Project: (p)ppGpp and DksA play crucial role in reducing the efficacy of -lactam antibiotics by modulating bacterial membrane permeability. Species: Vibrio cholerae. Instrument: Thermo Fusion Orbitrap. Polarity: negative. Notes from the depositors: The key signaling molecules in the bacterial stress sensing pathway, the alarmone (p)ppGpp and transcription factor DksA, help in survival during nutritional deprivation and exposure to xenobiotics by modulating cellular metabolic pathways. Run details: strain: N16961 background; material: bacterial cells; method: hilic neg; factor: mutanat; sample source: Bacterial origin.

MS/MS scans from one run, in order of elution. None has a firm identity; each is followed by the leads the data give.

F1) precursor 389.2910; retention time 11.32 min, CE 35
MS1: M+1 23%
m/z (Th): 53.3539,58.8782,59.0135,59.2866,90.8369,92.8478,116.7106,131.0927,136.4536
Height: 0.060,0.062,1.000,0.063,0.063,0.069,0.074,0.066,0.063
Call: Composition C21H41O6-; not identified further. This scan alone may not settle the call.
Assigned peaks: 59.0135 = C2H3O2-

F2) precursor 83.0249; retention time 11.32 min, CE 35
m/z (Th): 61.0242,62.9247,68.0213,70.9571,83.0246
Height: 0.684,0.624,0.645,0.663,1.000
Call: Composition C3H3N2O-; not identified further. This scan alone may not settle the call. Some main peaks are unassigned, so the spectrum may be mixed.

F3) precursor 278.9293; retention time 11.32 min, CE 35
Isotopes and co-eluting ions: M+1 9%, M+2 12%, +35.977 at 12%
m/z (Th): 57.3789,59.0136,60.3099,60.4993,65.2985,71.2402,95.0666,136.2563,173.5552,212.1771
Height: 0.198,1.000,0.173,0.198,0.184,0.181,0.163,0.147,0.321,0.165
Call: Reads as salt cluster ion (C4H6O8ClNaK-). This scan alone may not settle the call.

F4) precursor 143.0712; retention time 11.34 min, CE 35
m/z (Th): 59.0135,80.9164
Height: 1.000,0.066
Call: C7H11O3-; most likely C7H12O3 as [M-H]-. No structure assigned. The spectrum may be mixed.
Assigned peaks: 59.0135 = C2H3O2-

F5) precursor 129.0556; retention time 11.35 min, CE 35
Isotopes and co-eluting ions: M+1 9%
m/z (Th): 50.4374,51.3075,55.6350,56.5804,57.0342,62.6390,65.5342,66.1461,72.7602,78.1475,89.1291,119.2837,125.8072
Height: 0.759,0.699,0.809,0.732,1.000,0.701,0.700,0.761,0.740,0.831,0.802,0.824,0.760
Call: Composition C6H9O3-; not identified further. This scan alone may not settle the call. Some main peaks are unassigned, so the spectrum may be mixed.

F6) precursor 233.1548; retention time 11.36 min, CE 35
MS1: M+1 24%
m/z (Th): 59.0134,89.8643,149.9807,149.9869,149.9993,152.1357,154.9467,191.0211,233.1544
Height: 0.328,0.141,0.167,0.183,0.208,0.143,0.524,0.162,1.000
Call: Best ion formula, uncertain: C15H21O2-. This scan alone may not settle the call. Some main peaks are unassigned, so the spectrum may be mixed.

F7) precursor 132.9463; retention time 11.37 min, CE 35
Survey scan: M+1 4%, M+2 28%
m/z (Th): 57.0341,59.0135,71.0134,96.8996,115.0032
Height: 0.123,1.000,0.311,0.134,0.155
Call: Formula: undetermined. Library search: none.

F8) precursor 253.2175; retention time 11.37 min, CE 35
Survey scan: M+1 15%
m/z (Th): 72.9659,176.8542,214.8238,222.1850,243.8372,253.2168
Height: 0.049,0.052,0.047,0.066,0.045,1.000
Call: Best ion formula, uncertain: C16H29O2-.

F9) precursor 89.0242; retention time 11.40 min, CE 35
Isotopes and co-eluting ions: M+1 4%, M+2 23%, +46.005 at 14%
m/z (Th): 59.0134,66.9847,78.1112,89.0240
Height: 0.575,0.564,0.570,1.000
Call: Best ion formula, uncertain: C3H5O3-. This scan alone may not settle the call.

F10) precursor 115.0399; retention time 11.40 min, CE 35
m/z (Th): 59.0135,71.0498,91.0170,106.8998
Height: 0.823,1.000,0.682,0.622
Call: C5H7O3-; most likely C5H8O3 as [M-H]-. No structure assigned. The spectrum may be mixed.
Possible structures for C5H8O3 [M-H]- (probability): 5-oxopentanoate, O=CCCCC(=O)O 25%; 4-hydroxypent-2-enoic acid, CC(O)C=CC(=O)O 8%; 3-Oxopentanoic acid, CCC(=O)CC(=O)O 4%; not listed 63%
Assigned peaks: 59.0135 = C2H3O2-; 71.0498 = C4H7O-

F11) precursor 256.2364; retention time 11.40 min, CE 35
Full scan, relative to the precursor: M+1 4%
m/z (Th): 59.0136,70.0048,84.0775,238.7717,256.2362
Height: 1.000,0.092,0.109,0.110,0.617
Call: Composition C16H31O2-; not identified further. What was isolated is the M+1 isotope of that ion.

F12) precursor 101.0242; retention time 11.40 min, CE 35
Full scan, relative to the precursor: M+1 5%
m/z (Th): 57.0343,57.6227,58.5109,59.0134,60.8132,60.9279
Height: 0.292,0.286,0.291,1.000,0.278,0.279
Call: Best ion formula, uncertain: C4H5O3-.
Assigned peaks: 57.0343 = C3H5O-; 59.0134 = C2H3O2-

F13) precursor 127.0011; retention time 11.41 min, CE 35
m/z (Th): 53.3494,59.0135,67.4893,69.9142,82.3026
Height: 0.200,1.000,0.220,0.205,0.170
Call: C3H4NaO4-; most likely C3H6O4 as [M+Na-2H]-. No structure assigned. Another ion of the same compound would help confirm this.
Assigned peaks: 59.0135 = C2H3O2-

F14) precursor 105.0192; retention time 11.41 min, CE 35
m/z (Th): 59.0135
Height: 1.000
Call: Composition C3H5O4-; not identified further. This scan alone may not settle the call.
Assigned peaks: 59.0135 = C2H3O2-

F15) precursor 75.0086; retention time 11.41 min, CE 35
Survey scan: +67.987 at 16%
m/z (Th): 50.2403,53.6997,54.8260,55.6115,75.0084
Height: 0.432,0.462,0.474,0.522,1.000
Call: Composition C2H3O3-; not identified further. May be an in-source fragment. Some main peaks are unassigned, so the spectrum may be mixed.

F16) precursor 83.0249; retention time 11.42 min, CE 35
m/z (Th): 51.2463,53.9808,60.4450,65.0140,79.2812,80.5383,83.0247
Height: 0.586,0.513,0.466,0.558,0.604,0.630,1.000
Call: Composition C3H3N2O-; not identified further. This scan alone may not settle the call. Some main peaks are unassigned, so the spectrum may be mixed.

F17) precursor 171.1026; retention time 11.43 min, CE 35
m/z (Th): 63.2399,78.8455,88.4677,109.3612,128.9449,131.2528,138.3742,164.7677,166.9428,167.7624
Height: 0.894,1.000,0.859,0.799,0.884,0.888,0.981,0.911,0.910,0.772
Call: Best ion formula, uncertain: C9H15O3-. This scan alone may not settle the call. Some main peaks are unassigned, so the spectrum may be mixed. The spectrum may be mixed.

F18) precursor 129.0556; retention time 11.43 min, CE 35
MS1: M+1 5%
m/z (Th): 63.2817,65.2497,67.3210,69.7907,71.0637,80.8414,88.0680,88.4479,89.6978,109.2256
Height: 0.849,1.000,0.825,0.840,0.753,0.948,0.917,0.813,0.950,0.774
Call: Best ion formula, uncertain: C6H9O3-. This scan alone may not settle the call. Some main peaks are unassigned, so the spectrum may be mixed.

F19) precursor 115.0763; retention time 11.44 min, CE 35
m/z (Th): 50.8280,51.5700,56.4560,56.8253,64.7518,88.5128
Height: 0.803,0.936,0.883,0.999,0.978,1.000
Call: Best ion formula, uncertain: C6H11O2-. This scan alone may not settle the call. Some main peaks are unassigned, so the spectrum may be mixed. The spectrum may be mixed.

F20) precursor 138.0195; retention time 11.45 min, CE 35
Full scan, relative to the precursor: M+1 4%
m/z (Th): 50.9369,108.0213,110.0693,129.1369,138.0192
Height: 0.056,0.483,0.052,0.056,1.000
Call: Best ion formula, uncertain: C6H4NO3-.

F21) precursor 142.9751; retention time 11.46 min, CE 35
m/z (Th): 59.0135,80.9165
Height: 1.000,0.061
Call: Best ion formula, uncertain: C2H4ClO5-. Another ion of the same compound would help confirm this. The spectrum may be mixed.

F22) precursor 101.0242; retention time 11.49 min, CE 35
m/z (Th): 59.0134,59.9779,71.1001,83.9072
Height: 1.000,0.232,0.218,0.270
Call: Composition C4H5O3-; not identified further. This scan alone may not settle the call.
Assigned peaks: 59.0134 = C2H3O2-
